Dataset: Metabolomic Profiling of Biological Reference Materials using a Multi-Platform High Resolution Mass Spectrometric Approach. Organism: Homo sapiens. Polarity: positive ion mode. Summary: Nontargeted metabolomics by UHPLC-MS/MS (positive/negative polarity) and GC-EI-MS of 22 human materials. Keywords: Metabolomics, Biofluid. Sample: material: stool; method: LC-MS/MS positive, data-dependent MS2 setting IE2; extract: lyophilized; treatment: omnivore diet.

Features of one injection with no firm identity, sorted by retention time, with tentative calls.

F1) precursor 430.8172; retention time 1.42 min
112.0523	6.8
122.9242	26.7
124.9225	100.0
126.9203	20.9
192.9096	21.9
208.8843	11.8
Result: Likely inorganic or metal-containing ion.

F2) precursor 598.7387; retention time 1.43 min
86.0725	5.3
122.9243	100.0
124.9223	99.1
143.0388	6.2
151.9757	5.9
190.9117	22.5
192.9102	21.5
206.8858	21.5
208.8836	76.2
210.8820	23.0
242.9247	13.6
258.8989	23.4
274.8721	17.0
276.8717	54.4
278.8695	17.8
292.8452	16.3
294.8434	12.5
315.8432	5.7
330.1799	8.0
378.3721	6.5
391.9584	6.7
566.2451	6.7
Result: Likely inorganic or metal-containing ion.

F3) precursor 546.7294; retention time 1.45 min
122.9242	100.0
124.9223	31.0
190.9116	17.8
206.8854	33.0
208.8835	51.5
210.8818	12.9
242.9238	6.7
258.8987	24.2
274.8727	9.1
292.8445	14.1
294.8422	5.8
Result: Likely inorganic or metal-containing ion.

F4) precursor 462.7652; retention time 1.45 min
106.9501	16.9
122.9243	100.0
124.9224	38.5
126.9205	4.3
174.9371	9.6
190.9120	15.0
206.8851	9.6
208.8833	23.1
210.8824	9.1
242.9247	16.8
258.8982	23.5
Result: Likely inorganic or metal-containing ion.

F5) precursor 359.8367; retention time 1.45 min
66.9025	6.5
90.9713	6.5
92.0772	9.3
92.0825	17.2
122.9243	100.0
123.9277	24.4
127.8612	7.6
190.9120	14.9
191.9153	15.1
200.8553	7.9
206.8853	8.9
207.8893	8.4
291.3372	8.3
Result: Likely inorganic or metal-containing ion.

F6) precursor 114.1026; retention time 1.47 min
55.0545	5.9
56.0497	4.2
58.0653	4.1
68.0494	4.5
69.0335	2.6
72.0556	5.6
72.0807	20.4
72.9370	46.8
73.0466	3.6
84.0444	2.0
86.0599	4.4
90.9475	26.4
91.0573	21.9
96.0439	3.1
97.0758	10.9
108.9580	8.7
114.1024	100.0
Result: Tentative composition C5H12N3+. The call may need more than this one scan.

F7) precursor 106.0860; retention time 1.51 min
60.0445	97.2 "C2H6NO+ (loss of C2H6O)"
70.0651	77.0 "C4H8N+ (loss of 2 H2O)"
71.0491	4.4 "C4H7O+ (loss of H2O + NH3)"
88.0391	15.1
88.0755	100.0 "C4H10NO+ (loss of H2O)"
106.0860	89.0 "C4H12NO2+ precursor"
Result: [M+H]+ of C4H11NO2, probably Diethanolamine, OCCNCCO. Likely class: Organonitrogen compounds.
Candidates for C4H11NO2 [M+H]+, with the chance of each: Diethanolamine, OCCNCCO: 89% | other: 11%

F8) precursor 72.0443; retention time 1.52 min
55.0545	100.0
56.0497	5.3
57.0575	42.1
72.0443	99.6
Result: Tentative composition C3H6NO+.
